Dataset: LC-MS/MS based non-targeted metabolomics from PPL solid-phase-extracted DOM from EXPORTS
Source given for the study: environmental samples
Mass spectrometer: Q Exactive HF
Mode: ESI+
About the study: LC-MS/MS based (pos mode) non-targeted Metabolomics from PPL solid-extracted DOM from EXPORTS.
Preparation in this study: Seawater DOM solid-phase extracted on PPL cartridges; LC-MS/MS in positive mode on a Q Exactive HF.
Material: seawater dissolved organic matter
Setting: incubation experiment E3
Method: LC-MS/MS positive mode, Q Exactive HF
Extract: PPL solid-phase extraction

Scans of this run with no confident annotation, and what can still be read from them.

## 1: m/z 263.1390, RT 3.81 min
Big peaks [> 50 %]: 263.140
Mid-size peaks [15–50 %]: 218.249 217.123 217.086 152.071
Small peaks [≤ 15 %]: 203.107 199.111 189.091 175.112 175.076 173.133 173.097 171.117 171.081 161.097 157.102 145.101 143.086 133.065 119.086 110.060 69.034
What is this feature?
Tentative composition C14H19N2O3+. A better scan would help confirm this.
Peak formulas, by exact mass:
  69.034 C4H5O+
  110.060 C6H8NO+
  119.086 C9H11+
  133.065 C9H9O+
  143.086 C11H11+
  145.101 C11H13+
  152.071 C8H10NO2+
  157.102 C12H13+
  161.097 C11H13O+
  171.081 C12H11O+
  171.117 C13H15+
  173.097 C12H13O+
  173.133 C13H17+
  175.076 C11H11O2+
  175.112 C12H15O+
  189.091 C12H13O2+
  203.107 C13H15O2+
  217.086 C13H13O3+
  263.140 C14H19N2O3+ precursor

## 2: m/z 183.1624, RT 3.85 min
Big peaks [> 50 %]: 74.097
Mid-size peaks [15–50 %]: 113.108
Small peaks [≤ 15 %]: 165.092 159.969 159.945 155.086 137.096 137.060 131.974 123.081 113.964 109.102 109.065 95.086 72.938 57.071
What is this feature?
Fragments with one fitting formula: 113.108 C6H13N2+, 74.097 C4H12N+.

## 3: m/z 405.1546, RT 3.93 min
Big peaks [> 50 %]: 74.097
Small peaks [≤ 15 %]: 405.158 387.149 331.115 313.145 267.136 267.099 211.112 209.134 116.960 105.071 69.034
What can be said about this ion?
Ion formula C21H25O8+; adduct and structure open. A better scan would help confirm this. Much of the strong signal is not assigned to this ion.

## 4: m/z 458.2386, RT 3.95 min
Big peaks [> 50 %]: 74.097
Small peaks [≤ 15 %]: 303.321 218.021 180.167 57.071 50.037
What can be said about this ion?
Fragments with one fitting formula: 74.097 C4H12N+. Candidate ion formulas, none certain: C22H36NO9+ 0.42.

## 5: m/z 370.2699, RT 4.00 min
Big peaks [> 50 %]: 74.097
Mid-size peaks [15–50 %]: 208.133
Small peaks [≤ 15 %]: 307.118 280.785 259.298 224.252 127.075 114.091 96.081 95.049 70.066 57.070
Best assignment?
Tentative composition C19H36N3O4+.
Peak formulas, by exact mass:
  57.070 C4H9+
  74.097 C4H12N+
  95.049 C6H7O+
  96.081 C6H10N+
  114.091 C6H12NO+
  127.075 C7H11O2+
  208.133 C12H18NO2+

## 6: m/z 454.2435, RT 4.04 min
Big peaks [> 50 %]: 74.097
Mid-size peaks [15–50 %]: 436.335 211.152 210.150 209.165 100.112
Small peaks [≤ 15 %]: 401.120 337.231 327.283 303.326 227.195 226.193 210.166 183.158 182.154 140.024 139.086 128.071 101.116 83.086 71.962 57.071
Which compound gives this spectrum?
Fragments with one fitting formula: 100.112 C6H14N+, 74.097 C4H12N+.

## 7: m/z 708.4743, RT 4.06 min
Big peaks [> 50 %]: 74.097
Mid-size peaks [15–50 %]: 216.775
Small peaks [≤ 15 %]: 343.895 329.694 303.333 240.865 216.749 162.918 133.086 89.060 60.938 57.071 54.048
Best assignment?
Fragments with one fitting formula: 133.086 C6H13O3+, 89.060 C4H9O2+, 74.097 C4H12N+.

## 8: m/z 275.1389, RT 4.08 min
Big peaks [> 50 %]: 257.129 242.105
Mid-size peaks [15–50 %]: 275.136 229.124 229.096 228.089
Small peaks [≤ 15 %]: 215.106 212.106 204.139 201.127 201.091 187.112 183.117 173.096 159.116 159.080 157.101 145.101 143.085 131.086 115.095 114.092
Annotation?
C15H19N2O3+; most likely C15H18N2O3 as [M+H]+. No structure assigned.
Peak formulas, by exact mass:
  114.092 C6H12NO+
  131.086 C10H11+
  143.085 C11H11+
  145.101 C11H13+
  157.101 C12H13+
  159.080 C11H11O+
  159.116 C12H15+
  173.096 C12H13O+
  183.117 C14H15+
  187.112 C13H15O+
  201.091 C13H13O2+
  201.127 C14H17O+
  204.139 C13H18NO+
  228.089 C13H12N2O2+•
  242.105 C14H14N2O2+•
  257.129 C15H17N2O2+

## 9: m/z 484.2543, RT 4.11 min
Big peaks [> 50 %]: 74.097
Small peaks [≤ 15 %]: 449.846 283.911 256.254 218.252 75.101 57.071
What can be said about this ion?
Fragments with one fitting formula: 74.097 C4H12N+. Candidate ion formulas, none certain: C24H38NO9+ 0.25.

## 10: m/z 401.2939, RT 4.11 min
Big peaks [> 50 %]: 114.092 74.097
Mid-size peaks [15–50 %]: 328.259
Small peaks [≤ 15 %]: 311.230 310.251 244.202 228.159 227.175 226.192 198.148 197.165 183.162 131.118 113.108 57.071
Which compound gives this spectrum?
Fragments with one fitting formula: 131.118 C6H15N2O+, 114.092 C6H12NO+, 74.097 C4H12N+.

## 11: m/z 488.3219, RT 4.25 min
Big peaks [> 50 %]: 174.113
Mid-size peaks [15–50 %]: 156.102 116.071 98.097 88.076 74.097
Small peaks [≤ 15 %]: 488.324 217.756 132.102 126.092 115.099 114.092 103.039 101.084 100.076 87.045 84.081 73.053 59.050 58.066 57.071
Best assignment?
Tentative composition C25H46NO8+.
Peak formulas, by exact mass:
  58.066 C3H8N+
  74.097 C4H12N+
  84.081 C5H10N+
  87.045 C4H7O2+
  88.076 C4H10NO+
  98.097 C6H12N+
  100.076 C5H10NO+
  114.092 C6H12NO+
  116.071 C5H10NO2+
  132.102 C6H14NO2+
  156.102 C8H14NO2+
  174.113 C8H16NO3+
  488.324 C25H46NO8+ precursor

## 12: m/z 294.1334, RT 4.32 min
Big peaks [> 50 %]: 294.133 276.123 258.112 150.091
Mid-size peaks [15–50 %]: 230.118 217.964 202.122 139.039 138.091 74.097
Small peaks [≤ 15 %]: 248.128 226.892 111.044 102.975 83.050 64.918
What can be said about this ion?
C15H20NO5+; most likely C15H19NO5 as [M+H]+. No structure assigned.
Peak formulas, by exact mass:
  74.097 C4H12N+
  83.050 C5H7O+
  111.044 C6H7O2+
  138.091 C8H12NO+
  139.039 C7H7O3+
  150.091 C9H12NO+
  202.122 C13H16NO+
  230.118 C14H16NO2+
  248.128 C14H18NO3+
  258.112 C15H16NO3+
  276.123 C15H18NO4+
  294.133 C15H20NO5+ precursor

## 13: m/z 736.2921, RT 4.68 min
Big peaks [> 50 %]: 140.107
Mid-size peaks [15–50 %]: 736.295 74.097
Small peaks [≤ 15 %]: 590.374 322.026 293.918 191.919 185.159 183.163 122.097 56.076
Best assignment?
Fragments with one fitting formula: 140.107 C8H14NO+, 122.097 C8H12N+, 74.097 C4H12N+.

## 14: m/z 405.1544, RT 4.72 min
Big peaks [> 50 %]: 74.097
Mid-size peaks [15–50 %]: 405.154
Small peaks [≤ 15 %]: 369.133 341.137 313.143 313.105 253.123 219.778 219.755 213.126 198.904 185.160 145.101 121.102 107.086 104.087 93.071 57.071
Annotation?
Ion formula C21H25O8+; adduct and structure open. A better scan would help confirm this. Much of the strong signal is not assigned to this ion.

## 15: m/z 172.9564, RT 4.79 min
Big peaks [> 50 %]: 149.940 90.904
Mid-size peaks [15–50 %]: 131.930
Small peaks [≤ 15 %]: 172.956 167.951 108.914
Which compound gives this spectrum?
Likely inorganic or metal-containing ion.

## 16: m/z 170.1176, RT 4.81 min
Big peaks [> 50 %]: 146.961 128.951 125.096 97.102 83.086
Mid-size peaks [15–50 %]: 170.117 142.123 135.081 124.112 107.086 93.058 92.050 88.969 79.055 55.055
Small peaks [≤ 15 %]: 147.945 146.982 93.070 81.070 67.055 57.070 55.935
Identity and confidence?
Ion formula C9H16NO2+; adduct and structure open. May be an in-source fragment.
Peak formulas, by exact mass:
  55.055 C4H7+
  57.070 C4H9+
  67.055 C5H7+
  79.055 C6H7+
  81.070 C6H9+
  83.086 C6H11+
  92.050 C6H6N+
  93.058 C6H7N+•
  93.070 C7H9+
  97.102 C7H13+
  107.086 C8H11+
  124.112 C8H14N+
  125.096 C8H13O+
  135.081 C9H11O+
  142.123 C8H16NO+
  170.117 C9H16NO2+ precursor

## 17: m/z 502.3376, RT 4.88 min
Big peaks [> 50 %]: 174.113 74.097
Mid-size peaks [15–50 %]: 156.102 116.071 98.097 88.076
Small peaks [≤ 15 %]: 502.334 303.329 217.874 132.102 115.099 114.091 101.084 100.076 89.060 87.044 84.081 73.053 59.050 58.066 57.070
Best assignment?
Candidate ion formulas, none certain: C26H48NO8+ 0.71. Under C26H48NO8+: fragments: 174.113 C8H16NO3+, 156.102 C8H14NO2+, 87.044 C4H7O2+, 57.070 C4H9+.

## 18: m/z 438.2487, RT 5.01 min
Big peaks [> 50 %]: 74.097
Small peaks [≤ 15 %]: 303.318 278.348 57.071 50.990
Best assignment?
Tentative composition C23H36NO7+.
Peak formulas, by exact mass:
  57.071 C4H9+
  74.097 C4H12N+

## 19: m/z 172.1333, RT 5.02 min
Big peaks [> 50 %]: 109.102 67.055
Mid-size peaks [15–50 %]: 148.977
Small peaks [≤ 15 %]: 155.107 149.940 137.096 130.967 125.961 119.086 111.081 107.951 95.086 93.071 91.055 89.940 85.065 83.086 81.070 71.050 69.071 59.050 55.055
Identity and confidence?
C9H18NO2+; most likely C9H14O2 as [M+NH4]+. No structure assigned.
Peak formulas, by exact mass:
  55.055 C4H7+
  59.050 C3H7O+
  67.055 C5H7+
  81.070 C6H9+
  83.086 C6H11+
  95.086 C7H11+
  109.102 C8H13+
  119.086 C9H11+
  137.096 C9H13O+
  155.107 C9H15O2+

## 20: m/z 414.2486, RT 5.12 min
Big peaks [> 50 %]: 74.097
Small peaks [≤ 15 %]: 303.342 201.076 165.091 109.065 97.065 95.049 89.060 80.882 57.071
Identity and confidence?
Ion formula C21H36NO7+; adduct and structure open. A better scan would help confirm this.
Peak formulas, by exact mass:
  57.071 C4H9+
  74.097 C4H12N+
  95.049 C6H7O+
  97.065 C6H9O+
  165.091 C10H13O2+
  201.076 C9H13O5+

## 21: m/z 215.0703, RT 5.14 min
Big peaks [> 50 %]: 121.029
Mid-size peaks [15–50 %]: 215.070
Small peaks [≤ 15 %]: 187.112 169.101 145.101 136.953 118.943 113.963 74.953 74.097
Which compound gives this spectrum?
Tentatively Phenyl salicylate, O=C(Oc1ccccc1)c1ccccc1O (C13H10O3, [M+H]+). A better scan would help confirm this.
Peak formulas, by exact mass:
  121.029 C7H5O2+
  215.070 C13H11O3+ precursor
Chance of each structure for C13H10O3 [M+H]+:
  Phenyl salicylate, O=C(Oc1ccccc1)c1ccccc1O: 57%
  4,4'-Dihydroxybenzophenone, O=C(c1ccc(O)cc1)c1ccc(O)cc1: 9%
  2,2'-Dihydroxybenzophenone, O=C(c1ccccc1O)c1ccccc1O: 3%
  other: 31%

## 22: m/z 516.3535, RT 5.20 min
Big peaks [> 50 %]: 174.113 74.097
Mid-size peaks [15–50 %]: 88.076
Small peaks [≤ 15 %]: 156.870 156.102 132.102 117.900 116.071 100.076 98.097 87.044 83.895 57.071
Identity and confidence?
Candidate ion formulas, none certain: C27H50NO8+ 0.75. Under C27H50NO8+: fragment formulas: 174.113 C8H16NO3+, 156.102 C8H14NO2+, 132.102 C6H14NO2+, 116.071 C5H10NO2+, 100.076 C5H10NO+, 98.097 C6H12N+, 88.076 C4H10NO+, 87.044 C4H7O2+, 74.097 C4H12N+, 57.071 C4H9+.
